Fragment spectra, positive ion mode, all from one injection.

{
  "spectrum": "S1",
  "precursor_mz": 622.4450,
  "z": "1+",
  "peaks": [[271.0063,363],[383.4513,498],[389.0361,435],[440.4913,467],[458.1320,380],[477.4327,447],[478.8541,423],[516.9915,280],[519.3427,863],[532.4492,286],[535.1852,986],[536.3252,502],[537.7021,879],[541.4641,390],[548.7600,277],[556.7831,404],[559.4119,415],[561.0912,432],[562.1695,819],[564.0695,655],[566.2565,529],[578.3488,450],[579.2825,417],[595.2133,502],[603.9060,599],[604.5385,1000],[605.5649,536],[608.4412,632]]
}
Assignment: Tentative composition C32H65NO8P+. RT = 30.8 min

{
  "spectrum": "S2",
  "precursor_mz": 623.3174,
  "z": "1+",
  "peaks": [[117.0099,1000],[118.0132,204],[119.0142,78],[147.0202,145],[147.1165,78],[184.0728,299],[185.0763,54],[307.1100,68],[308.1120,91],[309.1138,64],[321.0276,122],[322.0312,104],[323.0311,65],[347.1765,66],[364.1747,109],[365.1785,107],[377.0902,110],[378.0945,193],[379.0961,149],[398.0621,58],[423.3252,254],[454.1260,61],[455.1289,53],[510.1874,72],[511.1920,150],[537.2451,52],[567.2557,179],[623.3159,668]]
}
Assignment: Neutral losses: C4H8 to 567.2557. Low-mass fragments fit 147.1165 C11H15+. RT = 32.2 min

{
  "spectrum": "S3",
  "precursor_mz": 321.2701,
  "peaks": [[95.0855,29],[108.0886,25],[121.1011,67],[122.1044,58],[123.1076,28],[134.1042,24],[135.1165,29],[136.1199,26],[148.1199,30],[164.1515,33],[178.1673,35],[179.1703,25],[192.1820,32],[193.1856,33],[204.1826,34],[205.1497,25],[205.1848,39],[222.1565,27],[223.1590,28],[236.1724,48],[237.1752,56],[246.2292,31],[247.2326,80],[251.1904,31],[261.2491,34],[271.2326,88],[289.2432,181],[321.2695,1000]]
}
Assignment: Neutral losses: CH4O to 289.2432, C2H4O2 to 261.2491. Low-mass fragments fit 121.1011 C9H13+, 95.0855 C7H11+. RT = 29.8 min

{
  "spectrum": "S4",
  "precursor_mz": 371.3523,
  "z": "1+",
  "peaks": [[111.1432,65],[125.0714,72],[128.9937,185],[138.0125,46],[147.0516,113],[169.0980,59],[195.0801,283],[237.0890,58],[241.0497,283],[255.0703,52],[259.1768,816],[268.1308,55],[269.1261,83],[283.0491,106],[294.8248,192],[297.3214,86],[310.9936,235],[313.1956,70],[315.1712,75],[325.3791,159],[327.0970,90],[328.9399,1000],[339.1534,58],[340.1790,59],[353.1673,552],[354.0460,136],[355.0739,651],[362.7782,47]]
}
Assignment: Tentative composition C23H47O3+. Another ion of the same compound would help confirm this. Some main peaks are unassigned, so the spectrum may be mixed. RT = 34.0 min

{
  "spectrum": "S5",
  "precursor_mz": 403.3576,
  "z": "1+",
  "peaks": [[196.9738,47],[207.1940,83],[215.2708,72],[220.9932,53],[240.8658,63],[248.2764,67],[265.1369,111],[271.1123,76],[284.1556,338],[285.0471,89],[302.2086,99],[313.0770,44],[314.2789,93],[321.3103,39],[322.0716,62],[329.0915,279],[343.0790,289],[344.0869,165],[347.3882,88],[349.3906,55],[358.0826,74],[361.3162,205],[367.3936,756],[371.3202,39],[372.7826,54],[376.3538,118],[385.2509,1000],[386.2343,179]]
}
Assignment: Tentative composition C27H47O2+. Some main peaks are unassigned, so the spectrum may be mixed. RT = 30.5 min

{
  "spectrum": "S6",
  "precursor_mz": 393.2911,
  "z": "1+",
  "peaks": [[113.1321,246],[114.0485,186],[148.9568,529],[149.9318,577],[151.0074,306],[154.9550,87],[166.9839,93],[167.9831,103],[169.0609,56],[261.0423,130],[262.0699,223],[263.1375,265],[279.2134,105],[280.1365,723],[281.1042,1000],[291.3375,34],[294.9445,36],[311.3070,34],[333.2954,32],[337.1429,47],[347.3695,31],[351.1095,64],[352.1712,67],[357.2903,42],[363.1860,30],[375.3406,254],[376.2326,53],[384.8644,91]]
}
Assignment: Low-mass fragments fit 169.0609 C7H9N2O3+, 113.1321 C8H17+. RT = 29.8 min

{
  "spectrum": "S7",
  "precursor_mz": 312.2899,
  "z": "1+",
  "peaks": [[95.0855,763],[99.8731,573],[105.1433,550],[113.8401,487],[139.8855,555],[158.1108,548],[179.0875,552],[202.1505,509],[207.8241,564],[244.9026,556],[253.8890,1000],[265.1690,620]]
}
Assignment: Composition C19H38NO2+; not identified further. RT = 31.2 min

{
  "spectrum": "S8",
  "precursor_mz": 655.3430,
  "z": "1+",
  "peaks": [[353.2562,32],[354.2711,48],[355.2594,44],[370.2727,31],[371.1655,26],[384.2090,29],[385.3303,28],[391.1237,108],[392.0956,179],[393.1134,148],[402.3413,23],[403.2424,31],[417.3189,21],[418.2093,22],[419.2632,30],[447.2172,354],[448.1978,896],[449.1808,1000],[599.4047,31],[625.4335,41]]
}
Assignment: Formula candidates: C32H51N2O12+, score 0.09. RT = 32.6 min

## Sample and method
Organism or sample type: Homo sapiens
MS platform: LTQ Orbitrap Velos
Preparation in this study: MPLEx chloroform/methanol extraction of cell monolayers; lipid (organic) phase analysed by LC-MS/MS on an LTQ Orbitrap Velos, positive mode, C18 (HSST3) column.
Sample metadata: material: cultured lung cells, lipid extract; extract: MPLEx chloroform/methanol, organic phase (lipids); strain: Calu-3; time: 36 h; method: lipidomics LC-MS/MS, positive mode, C18 column, LTQ Orbitrap Velos; treatment: mock infection
Study: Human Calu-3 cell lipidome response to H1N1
Tags: omics, lipidomics, H7N9
Accession: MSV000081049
